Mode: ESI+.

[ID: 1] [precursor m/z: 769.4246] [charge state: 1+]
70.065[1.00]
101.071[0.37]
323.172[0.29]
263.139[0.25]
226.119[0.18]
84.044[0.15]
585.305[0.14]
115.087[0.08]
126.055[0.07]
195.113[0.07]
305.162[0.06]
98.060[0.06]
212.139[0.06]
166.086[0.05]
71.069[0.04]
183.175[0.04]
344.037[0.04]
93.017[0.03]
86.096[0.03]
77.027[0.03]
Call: C38H57N8O9+; most likely C38H56N8O9 as [M+H]+. No structure assigned. It comes off at 193 s.

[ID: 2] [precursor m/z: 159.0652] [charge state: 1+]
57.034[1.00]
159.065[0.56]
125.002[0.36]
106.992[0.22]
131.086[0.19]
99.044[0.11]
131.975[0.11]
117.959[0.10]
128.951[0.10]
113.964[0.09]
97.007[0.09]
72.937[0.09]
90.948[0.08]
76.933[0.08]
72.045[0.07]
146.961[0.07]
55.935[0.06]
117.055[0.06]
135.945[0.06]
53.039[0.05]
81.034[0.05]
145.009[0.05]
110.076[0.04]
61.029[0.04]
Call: Mass differences fit C2H4O2 to 99.044. C7H11O4+; most likely C7H12O5 as [M+H-H2O]+. No structure assigned. This scan alone may not settle the call. It comes off at 221 s.
Candidates for C7H12O5 [M+H-H2O]+, with the chance of each: 4-methoxy-6,8-dioxabicyclo[3.2.1]octane-2,3-diol, COC1C2OCC(O2)C(O)C1O (0.31); 3-methoxy-6,8-dioxabicyclo[3.2.1]octane-2,4-diol, COC1C(O)C2COC(O2)C1O (0.06); 2-methoxy-6,8-dioxabicyclo[3.2.1]octane-3,4-diol, COC1C2COC(O2)C(O)C1O (0.04); none of these (0.59)

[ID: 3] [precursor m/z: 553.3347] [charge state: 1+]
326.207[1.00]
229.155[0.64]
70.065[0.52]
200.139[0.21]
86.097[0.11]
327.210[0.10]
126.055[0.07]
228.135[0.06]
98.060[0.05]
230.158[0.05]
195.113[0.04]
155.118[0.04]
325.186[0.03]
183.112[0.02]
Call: Tentatively CCC(C)C(NC(=O)C(N)CC(N)=O)C(=O)N1CCCC1C(=O)N1CCCC1C(=O)NC(CC(C)C)C(=O)O or a related isomer (C26H44N6O7, [M+H]+). It comes off at 183 s.
Candidates for C26H44N6O7 [M+H]+, with the chance of each: CCC(C)C(NC(=O)C(N)CC(N)=O)C(=O)N1CCCC1C(=O)N1CCCC1C(=O)NC(CC(C)C)C(=O)O (0.30); CCC(C)C(NC(=O)C1CCCN1C(=O)C1CCCN1C(=O)C(NC(=O)C(N)CC(N)=O)C(C)CC)C(=O)O (in silico) (0.10); none of these (0.60)

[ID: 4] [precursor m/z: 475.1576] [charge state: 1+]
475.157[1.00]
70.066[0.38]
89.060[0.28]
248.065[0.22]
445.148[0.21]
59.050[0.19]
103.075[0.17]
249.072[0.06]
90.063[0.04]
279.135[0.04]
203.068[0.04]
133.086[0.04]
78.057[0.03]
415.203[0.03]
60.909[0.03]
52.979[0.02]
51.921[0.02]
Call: Mass differences fit CH2O to 445.148. Low-mass fragments fit 133.086 C6H13O3+, 103.075 C5H11O2+, 89.060 C4H9O2+, 70.066 C4H8N+, 59.050 C3H7O+. Possible markers: 89.060 (polyethylene glycol unit), 70.066 (proline immonium). It comes off at 183 s.

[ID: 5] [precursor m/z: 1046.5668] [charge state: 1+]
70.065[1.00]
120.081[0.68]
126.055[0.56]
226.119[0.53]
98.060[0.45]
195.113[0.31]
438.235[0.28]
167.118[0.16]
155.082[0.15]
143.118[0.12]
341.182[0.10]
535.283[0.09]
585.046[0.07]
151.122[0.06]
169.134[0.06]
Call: Low-mass fragments fit 169.134 C9H17N2O+, 167.118 C9H15N2O+, 155.082 C7H11N2O2+, 143.118 C7H15N2O+, 126.055 C6H8NO2+, 120.081 C8H10N+, 98.060 C5H8NO+, 70.065 C4H8N+. Possible markers: 120.081 (phenylalanine immonium), 70.065 (proline immonium). It comes off at 201 s.

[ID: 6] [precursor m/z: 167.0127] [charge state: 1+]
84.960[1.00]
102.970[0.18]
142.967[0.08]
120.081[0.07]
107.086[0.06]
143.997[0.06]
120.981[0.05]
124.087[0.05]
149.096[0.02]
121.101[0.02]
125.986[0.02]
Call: Probably not a sample metabolite as such: calcium adduct ion, CaC5H7N2O2+. It comes off at 186 s.

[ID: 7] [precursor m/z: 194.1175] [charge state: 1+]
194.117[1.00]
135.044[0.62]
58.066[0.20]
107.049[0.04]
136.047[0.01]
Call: Mass differences fit C3H9N to 135.044. Tentatively (4-carboxyphenyl)methyl-trimethylazanium, C[N+](C)(C)Cc1ccc(C(=O)O)cc1 (C11H16NO2, [M]+). It comes off at 193 s.
Candidates for C11H16NO2 [M]+, with the chance of each: (4-carboxyphenyl)methyl-trimethylazanium, C[N+](C)(C)Cc1ccc(C(=O)O)cc1 (0.58); (3-carboxyphenyl)methyl-trimethylazanium, C[N+](C)(C)Cc1cccc(C(=O)O)c1 (0.06); none of these (0.36)

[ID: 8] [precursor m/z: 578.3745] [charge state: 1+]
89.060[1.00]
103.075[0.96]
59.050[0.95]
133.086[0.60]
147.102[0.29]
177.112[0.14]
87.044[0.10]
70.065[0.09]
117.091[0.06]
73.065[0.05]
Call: [M+NH4]+ of C25H52O13, probably COCCOCCOCCOCCOCCOCCOCCOCCOCCOCCOCCOCCO. It comes off at 195 s.
Candidates for C25H52O13 [M+NH4]+, with the chance of each: COCCOCCOCCOCCOCCOCCOCCOCCOCCOCCOCCOCCO (0.73); none of these (0.27)

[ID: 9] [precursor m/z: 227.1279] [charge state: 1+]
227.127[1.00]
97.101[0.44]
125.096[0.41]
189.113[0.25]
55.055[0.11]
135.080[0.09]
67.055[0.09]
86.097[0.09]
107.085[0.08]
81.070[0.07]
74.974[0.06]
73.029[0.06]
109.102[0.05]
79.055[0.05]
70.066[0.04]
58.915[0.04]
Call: Mass differences fit C6H10O4 to 81.070. Low-mass fragments fit 125.096 C8H13O+, 107.085 C8H11+, 97.101 C7H13+, 86.097 C5H12N+, 81.070 C6H9+, 73.029 C3H5O2+, 67.055 C5H7+, 55.055 C4H7+. Possible markers: 86.097 (leucine or isoleucine immonium). It comes off at 188 s.

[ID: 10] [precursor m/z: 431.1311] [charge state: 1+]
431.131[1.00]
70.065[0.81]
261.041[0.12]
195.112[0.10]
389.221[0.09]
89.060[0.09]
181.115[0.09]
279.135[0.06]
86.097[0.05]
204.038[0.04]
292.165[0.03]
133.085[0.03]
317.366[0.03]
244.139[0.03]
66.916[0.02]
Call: Low-mass fragments fit 89.060 C4H9O2+, 86.097 C5H12N+, 70.065 C4H8N+. Possible markers: 70.065 (proline immonium). It comes off at 193 s.

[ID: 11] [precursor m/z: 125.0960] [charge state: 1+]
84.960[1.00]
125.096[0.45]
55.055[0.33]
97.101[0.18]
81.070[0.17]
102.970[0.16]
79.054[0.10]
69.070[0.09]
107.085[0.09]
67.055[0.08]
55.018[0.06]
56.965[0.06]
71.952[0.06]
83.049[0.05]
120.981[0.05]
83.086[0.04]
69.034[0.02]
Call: Mass differences fit CO to 97.101, C2H6O to 79.054. C8H13O+; most likely C8H12O as [M+H]+. No structure assigned. It comes off at 194 s.

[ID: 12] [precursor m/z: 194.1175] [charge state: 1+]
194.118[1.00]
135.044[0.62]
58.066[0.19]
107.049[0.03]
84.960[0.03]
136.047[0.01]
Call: Mass differences fit C3H9N to 135.044. Tentatively (4-carboxyphenyl)methyl-trimethylazanium, C[N+](C)(C)Cc1ccc(C(=O)O)cc1 (C11H16NO2, [M]+). It comes off at 225 s.
Candidates for C11H16NO2 [M]+, with the chance of each: (4-carboxyphenyl)methyl-trimethylazanium, C[N+](C)(C)Cc1ccc(C(=O)O)cc1 (0.57); (3-carboxyphenyl)methyl-trimethylazanium, C[N+](C)(C)Cc1cccc(C(=O)O)c1 (0.06); none of these (0.37)

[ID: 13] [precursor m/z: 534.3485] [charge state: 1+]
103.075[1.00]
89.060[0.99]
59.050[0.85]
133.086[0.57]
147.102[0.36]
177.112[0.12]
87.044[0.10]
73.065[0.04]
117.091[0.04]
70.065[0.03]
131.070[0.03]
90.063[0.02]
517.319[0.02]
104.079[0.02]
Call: [M+NH4]+ of C23H48O12, probably COCCOCCOCCOCCOCCOCCOCCOCCOCCOCCOCCO. It comes off at 189 s.
Candidates for C23H48O12 [M+NH4]+, with the chance of each: COCCOCCOCCOCCOCCOCCOCCOCCOCCOCCOCCO (0.72); none of these (0.28)

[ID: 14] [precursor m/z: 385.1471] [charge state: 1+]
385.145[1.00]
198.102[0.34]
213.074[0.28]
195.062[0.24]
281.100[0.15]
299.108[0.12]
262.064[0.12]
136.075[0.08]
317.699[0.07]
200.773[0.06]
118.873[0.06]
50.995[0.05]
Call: The ion is C16H26NaO9+. This scan alone may not settle the call. It comes off at 226 s.

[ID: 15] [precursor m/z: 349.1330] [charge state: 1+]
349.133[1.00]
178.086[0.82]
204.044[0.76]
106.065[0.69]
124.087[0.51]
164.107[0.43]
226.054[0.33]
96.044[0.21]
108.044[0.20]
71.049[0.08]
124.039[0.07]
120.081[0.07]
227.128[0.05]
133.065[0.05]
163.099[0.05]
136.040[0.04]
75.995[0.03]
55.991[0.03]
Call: Tentatively Cc1cc(C)nc(NS(=O)(=O)c2ccc(NC(=O)C(C)C)cc2)n1 or a related isomer (C16H20N4O3S, [M+H]+). Likely class: Benzene and substituted derivatives. It comes off at 209 s.

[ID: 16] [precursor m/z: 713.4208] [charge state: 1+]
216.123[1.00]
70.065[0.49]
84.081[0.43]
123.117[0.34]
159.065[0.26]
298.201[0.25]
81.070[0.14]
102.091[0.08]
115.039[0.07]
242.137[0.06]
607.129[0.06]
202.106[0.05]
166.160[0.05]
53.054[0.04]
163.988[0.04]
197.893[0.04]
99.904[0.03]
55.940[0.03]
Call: Tentative composition C36H61N2O12+. It comes off at 192 s.

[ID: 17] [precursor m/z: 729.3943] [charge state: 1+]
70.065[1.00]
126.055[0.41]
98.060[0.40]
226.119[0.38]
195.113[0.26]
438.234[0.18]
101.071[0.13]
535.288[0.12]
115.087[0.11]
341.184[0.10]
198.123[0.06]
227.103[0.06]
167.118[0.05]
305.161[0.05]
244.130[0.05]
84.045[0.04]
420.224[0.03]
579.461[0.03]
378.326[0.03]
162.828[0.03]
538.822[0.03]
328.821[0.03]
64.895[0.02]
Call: C35H53N8O9+; most likely C35H52N8O9 as [M+H]+. No structure assigned. Likely class: Polypeptides. It comes off at 199 s.
Candidates for C35H52N8O9 [M+H]+, with the chance of each: NC(=O)CCC(NC(=O)C1CCCN1C(=O)C1CCCN1C(=O)C1CCCN1C(=O)C1CCCN1C(=O)C1CCCN1)C(=O)N1CCCC1C(=O)O (in silico) (0.15); none of these (0.85)

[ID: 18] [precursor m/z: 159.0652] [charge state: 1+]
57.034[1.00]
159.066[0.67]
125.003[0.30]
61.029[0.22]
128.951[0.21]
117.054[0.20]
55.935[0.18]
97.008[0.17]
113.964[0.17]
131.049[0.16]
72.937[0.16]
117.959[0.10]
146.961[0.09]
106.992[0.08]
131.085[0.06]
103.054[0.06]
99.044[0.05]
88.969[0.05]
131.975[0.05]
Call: Mass differences fit C2H2O to 117.054. Tentative composition C7H11O4+. This scan alone may not settle the call. It comes off at 190 s.
Candidates for C7H12O5 [M+H-H2O]+, with the chance of each: Glyceryl diacetate, CC(=O)OCC(CO)OC(C)=O (0.18); (3-acetyloxy-2-hydroxypropyl) acetate, CC(=O)OCC(O)COC(C)=O (0.04); none of these (0.78)

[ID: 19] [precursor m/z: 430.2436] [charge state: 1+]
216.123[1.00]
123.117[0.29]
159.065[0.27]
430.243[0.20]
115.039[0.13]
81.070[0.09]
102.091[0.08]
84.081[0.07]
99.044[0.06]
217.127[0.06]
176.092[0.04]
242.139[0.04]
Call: [M+H]+ of C21H35NO8, probably COC(=O)CCC(=O)OCCN1C(C)(C)CC(OC(=O)CCC(=O)OC)CC1(C)C. It comes off at 187 s.
Candidates for C21H35NO8 [M+H]+, with the chance of each: COC(=O)CCC(=O)OCCN1C(C)(C)CC(OC(=O)CCC(=O)OC)CC1(C)C (0.78); none of these (0.22)

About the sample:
Source: Homo sapiens
Acquired on: Q Exactive
Extract: 80% methanol
Material: saliva
Time: 10:00 h
Data set: SEED - Saliva Dataset
